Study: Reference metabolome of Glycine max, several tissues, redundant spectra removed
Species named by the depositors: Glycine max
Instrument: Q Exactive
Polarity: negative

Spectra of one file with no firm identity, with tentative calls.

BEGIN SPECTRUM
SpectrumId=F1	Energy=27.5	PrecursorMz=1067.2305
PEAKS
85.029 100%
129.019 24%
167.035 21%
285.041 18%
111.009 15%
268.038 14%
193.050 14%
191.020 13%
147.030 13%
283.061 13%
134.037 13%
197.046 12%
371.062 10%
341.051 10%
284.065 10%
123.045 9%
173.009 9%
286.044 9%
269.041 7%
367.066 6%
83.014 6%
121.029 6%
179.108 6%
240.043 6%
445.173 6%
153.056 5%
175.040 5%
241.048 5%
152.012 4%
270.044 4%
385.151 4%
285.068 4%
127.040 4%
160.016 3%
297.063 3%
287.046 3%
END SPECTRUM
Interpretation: Small ions: 173.009 C6H5O6-, 153.056 C8H9O3-, 147.030 C5H7O5-, 129.019 C5H5O4-, 123.045 C7H7O2-, 111.009 C5H3O3-, 85.029 C4H5O2-, 83.014 C4H3O2-.

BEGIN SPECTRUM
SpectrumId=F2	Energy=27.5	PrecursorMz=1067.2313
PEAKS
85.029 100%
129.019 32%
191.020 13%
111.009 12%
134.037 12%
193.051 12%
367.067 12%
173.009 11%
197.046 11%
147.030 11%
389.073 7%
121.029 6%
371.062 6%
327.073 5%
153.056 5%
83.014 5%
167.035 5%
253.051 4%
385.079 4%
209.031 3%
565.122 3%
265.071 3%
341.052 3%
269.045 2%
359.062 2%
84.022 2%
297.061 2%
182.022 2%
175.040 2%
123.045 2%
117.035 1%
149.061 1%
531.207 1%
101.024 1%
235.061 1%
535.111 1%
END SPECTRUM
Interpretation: Small ions: 173.009 C6H5O6-, 153.056 C8H9O3-, 147.030 C5H7O5-, 129.019 C5H5O4-, 111.009 C5H3O3-, 85.029 C4H5O2-.

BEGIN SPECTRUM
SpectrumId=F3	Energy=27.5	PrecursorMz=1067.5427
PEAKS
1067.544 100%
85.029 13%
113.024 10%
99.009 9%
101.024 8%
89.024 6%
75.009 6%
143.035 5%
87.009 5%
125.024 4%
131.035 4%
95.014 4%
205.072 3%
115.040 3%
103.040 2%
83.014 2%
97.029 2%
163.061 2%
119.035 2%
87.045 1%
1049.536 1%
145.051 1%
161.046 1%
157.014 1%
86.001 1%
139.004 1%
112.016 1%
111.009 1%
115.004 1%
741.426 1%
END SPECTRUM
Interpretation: [M-H]- of C54H84O21; probably Soyasaponin bg, CC1=C(O)C(=O)CC(OC2CC(C)(C)CC3C4=CCC5C6(C)CCC(OC7OC(C(=O)O)C(O)C(O)C7OC7OC(CO)C(O)C(O)C7OC7OC(C)C(O)C(O)C7O)C(C)(CO)C6CCC5(C)C4(C)CCC23C)O1 or a near isomer. Likely class: Prenol lipids. Confidence 0.78.
Structure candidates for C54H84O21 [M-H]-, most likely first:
0.43 Soyasaponin bg, CC1=C(O)C(=O)CC(OC2CC(C)(C)CC3C4=CCC5C6(C)CCC(OC7OC(C(=O)O)C(O)C(O)C7OC7OC(CO)C(O)C(O)C7OC7OC(C)C(O)C(O)C7O)C(C)(CO)C6CCC5(C)C4(C)CCC23C)O1
0.03 CC1=C(O)C(=O)CC(OC2CC(C)(C)CC3C4=CCC5C6(C)CCC(OC7OC(CO)C(O)C(O)C7OC7OC(CO)C(O)C(O)C7OC7OC(C)C(O)C(O)C7O)C(C)(C)C6CCC5(C)C4(C)CCC23C(=O)O)O1
0.54 something else
Annotated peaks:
1067.544: precursor
205.072: C8H13O6-
163.061: C6H11O5-
161.046: C6H9O5-
157.014: C6H5O5-
145.051: C6H9O4-
143.035: C6H7O4-
131.035: C5H7O4-
125.024: C6H5O3-
119.035: C4H7O4-
115.040: C5H7O3-
113.024: C5H5O3-
103.040: C4H7O3-
101.024: C4H5O3-
99.009: C4H3O3-
97.029: C5H5O2-
95.014: C5H3O2-
89.024: C3H5O3-
87.045: C4H7O2-
87.009: C3H3O3-
85.029: C4H5O2-
83.014: C4H3O2-
75.009: C2H3O3-

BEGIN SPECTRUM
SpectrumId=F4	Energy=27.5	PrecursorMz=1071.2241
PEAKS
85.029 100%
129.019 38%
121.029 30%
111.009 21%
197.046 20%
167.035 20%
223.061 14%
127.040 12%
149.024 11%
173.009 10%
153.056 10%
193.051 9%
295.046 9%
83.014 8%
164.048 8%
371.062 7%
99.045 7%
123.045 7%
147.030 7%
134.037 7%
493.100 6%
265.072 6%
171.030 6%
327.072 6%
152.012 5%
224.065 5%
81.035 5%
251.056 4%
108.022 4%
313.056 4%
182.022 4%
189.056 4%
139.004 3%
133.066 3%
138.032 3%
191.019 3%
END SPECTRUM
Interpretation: Best ion formula, uncertain: C48H47O28-. Confidence 0.80.
Annotated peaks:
371.062: C15H15O11-
327.072: C14H15O9-
295.046: C13H11O8-
265.072: C13H13O6-
251.056: C12H11O6-
223.061: C11H11O5-
197.046: C9H9O5-
193.051: C10H9O4-
173.009: C6H5O6-
171.030: C7H7O5-
167.035: C8H7O4-
153.056: C8H9O3-
149.024: C8H5O3-
147.030: C5H7O5-
129.019: C5H5O4-
127.040: C6H7O3-
123.045: C7H7O2-
121.029: C7H5O2-
111.009: C5H3O3-
99.045: C5H7O2-
85.029: C4H5O2-
83.014: C4H3O2-
81.035: C5H5O-

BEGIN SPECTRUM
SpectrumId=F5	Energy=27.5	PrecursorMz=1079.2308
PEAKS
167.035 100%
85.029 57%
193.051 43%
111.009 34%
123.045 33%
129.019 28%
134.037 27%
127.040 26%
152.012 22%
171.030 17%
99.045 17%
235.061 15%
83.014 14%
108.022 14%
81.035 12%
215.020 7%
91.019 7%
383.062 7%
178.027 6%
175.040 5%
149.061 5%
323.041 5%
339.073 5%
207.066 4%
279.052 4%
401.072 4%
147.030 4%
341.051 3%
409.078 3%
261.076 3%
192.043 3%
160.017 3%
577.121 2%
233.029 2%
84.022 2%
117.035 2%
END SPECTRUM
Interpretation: Small ions: 171.030 C7H7O5-, 129.019 C5H5O4-, 127.040 C6H7O3-, 123.045 C7H7O2-, 111.009 C5H3O3-, 99.045 C5H7O2-, 85.029 C4H5O2-, 83.014 C4H3O2-, 81.035 C5H5O-.

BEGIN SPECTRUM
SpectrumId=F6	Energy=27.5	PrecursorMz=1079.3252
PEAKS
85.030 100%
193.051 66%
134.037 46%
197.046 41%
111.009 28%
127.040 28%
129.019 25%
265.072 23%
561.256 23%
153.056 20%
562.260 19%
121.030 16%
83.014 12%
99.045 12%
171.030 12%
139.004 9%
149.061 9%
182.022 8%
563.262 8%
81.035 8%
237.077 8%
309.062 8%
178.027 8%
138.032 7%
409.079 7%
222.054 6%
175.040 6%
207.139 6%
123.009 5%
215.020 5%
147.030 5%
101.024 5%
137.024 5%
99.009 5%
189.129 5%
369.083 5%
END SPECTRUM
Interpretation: C49H59O27-; most likely C48H58O25 as [M+HCOO]-. No structure assigned. Confidence 0.75.
Annotated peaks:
409.079: C18H17O11-
369.083: C16H17O10-
309.062: C14H13O8-
265.072: C13H13O6-
237.077: C12H13O5-
215.020: C8H7O7-
207.139: C13H19O2-
197.046: C9H9O5-
193.051: C10H9O4-
189.129: C13H17O-
175.040: C10H7O3-
171.030: C7H7O5-
153.056: C8H9O3-
149.061: C9H9O2-
147.030: C5H7O5-
137.024: C7H5O3-
134.037: C8H6O2-•
129.019: C5H5O4-
127.040: C6H7O3-
121.030: C7H5O2-
111.009: C5H3O3-
101.024: C4H5O3-
99.045: C5H7O2-
99.009: C4H3O3-
85.030: C4H5O2-
83.014: C4H3O2-
81.035: C5H5O-

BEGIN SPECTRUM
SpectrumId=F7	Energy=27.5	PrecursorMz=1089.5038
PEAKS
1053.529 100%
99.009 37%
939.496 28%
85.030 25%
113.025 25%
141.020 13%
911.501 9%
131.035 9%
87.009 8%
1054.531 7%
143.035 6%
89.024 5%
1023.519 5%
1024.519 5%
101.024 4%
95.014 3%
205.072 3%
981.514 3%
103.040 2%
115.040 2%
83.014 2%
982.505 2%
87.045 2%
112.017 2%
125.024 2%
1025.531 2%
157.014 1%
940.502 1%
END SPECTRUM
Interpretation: Precursor loses HCl to 1053.529. Small ions: 143.035 C6H7O4-, 141.020 C6H5O4-, 131.035 C5H7O4-, 113.025 C5H5O3-, 99.009 C4H3O3-, 89.024 C3H5O3-, 87.009 C3H3O3-, 85.030 C4H5O2-.

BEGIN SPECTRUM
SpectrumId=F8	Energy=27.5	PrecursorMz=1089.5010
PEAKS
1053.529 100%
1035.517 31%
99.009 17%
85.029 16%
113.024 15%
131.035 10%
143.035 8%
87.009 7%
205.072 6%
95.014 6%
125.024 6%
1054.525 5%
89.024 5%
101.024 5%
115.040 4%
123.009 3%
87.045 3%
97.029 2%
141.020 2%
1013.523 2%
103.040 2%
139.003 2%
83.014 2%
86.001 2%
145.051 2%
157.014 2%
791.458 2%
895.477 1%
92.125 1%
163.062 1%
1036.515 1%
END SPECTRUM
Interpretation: Small ions: 143.035 C6H7O4-, 131.035 C5H7O4-, 125.024 C6H5O3-, 113.024 C5H5O3-, 99.009 C4H3O3-, 95.014 C5H3O2-, 89.024 C3H5O3-, 87.009 C3H3O3-, 85.029 C4H5O2-.

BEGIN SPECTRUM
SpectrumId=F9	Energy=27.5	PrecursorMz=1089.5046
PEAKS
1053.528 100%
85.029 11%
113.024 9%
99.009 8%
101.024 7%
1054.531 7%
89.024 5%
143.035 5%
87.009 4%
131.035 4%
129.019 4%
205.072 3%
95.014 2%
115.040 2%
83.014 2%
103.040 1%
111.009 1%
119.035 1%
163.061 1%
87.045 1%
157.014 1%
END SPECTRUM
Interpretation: Precursor loses HCl to 1053.528. Small ions: 113.024 C5H5O3-, 101.024 C4H5O3-, 99.009 C4H3O3-, 85.029 C4H5O2-.

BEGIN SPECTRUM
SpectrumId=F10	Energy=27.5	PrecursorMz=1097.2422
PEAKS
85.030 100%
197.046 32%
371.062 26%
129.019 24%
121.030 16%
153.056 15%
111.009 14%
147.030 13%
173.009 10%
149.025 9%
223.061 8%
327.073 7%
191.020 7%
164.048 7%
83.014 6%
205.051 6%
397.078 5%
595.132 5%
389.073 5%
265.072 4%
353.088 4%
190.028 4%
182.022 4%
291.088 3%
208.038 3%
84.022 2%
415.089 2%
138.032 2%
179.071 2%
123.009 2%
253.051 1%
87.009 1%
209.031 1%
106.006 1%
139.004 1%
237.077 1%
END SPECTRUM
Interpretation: Best ion formula, uncertain: C50H49O28-. Confidence 0.63.
Annotated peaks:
397.078: C17H17O11-
389.073: C15H17O12-
371.062: C15H15O11-
353.088: C16H17O9-
327.073: C14H15O9-
265.072: C13H13O6-
223.061: C11H11O5-
205.051: C11H9O4-
197.046: C9H9O5-
191.020: C6H7O7-
173.009: C6H5O6-
153.056: C8H9O3-
149.025: C8H5O3-
147.030: C5H7O5-
129.019: C5H5O4-
121.030: C7H5O2-
111.009: C5H3O3-
85.030: C4H5O2-
83.014: C4H3O2-

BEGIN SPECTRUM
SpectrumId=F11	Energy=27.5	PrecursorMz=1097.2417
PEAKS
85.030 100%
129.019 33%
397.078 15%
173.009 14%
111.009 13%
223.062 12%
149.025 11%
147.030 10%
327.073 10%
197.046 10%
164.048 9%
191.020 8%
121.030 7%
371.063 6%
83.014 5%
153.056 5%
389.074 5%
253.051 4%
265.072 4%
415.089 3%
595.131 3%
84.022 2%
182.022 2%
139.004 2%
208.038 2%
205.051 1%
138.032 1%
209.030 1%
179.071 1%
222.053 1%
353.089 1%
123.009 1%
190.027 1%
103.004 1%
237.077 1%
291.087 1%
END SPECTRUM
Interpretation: Best ion formula, uncertain: C50H49O28-. Confidence 0.63.
Annotated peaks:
397.078: C17H17O11-
389.074: C15H17O12-
371.063: C15H15O11-
327.073: C14H15O9-
265.072: C13H13O6-
253.051: C15H9O4-
223.062: C11H11O5-
197.046: C9H9O5-
191.020: C6H7O7-
173.009: C6H5O6-
153.056: C8H9O3-
149.025: C8H5O3-
147.030: C5H7O5-
129.019: C5H5O4-
121.030: C7H5O2-
111.009: C5H3O3-
85.030: C4H5O2-
83.014: C4H3O2-

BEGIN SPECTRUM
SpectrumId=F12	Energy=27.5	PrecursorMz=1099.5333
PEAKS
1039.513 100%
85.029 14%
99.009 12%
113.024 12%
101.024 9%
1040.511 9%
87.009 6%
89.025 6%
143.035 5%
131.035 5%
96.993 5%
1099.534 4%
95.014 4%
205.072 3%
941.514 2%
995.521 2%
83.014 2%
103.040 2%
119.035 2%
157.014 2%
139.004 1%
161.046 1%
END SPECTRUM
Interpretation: Best ion formula, uncertain: C54H83O23-. Confidence 0.80.
Annotated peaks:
1099.534: precursor
1039.513: C52H79O21-
143.035: C6H7O4-
131.035: C5H7O4-
113.024: C5H5O3-
101.024: C4H5O3-
99.009: C4H3O3-
96.993: C4HO3-
89.025: C3H5O3-
87.009: C3H3O3-
85.029: C4H5O2-

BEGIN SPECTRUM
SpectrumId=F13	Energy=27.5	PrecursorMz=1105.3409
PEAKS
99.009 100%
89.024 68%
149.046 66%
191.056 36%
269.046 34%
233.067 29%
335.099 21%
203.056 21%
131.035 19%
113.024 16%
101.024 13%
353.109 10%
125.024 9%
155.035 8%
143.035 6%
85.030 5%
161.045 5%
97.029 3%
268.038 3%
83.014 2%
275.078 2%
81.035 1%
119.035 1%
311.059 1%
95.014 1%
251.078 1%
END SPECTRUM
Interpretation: Best ion formula, uncertain: C51H61O27-. Confidence 0.51.
Annotated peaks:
353.109: C13H21O11-
335.099: C13H19O10-
269.046: C15H9O5-
233.067: C9H13O7-
203.056: C8H11O6-
191.056: C7H11O6-
161.045: C6H9O5-
155.035: C7H7O4-
149.046: C5H9O5-
143.035: C6H7O4-
131.035: C5H7O4-
125.024: C6H5O3-
113.024: C5H5O3-
101.024: C4H5O3-
99.009: C4H3O3-
89.024: C3H5O3-
85.030: C4H5O2-

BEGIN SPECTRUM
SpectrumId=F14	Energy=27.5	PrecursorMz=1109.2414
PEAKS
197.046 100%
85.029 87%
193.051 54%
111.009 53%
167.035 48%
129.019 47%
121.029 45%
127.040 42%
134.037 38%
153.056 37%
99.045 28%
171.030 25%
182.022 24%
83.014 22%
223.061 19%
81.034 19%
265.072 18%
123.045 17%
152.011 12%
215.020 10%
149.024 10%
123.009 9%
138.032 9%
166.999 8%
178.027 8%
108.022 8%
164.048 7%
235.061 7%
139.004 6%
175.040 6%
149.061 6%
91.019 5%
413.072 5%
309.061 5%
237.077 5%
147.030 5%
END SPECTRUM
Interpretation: Small ions: 171.030 C7H7O5-, 153.056 C8H9O3-, 129.019 C5H5O4-, 127.040 C6H7O3-, 123.045 C7H7O2-, 111.009 C5H3O3-, 99.045 C5H7O2-, 85.029 C4H5O2-, 83.014 C4H3O2-, 81.034 C5H5O-.

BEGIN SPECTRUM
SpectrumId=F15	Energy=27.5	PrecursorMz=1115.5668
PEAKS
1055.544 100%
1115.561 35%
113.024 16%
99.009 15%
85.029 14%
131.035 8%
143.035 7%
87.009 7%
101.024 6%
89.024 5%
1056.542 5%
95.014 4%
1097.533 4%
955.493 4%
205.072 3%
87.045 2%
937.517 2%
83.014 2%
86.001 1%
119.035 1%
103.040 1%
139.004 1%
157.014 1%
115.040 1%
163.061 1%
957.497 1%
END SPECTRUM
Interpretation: Best ion formula, uncertain: C55H87O23-. Confidence 0.67.
Annotated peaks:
1115.561: precursor
1055.544: C53H83O21-
143.035: C6H7O4-
131.035: C5H7O4-
113.024: C5H5O3-
101.024: C4H5O3-
99.009: C4H3O3-
95.014: C5H3O2-
89.024: C3H5O3-
87.009: C3H3O3-
85.029: C4H5O2-

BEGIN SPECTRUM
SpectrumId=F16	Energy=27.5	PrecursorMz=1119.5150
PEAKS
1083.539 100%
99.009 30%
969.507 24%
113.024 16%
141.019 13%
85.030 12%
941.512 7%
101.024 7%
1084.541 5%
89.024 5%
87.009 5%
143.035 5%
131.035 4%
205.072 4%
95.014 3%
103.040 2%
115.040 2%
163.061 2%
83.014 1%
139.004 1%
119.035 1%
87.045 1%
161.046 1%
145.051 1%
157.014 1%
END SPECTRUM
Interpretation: Precursor loses HCl to 1083.539. Small ions: 141.019 C6H5O4-, 113.024 C5H5O3-, 101.024 C4H5O3-, 99.009 C4H3O3-, 85.030 C4H5O2-.
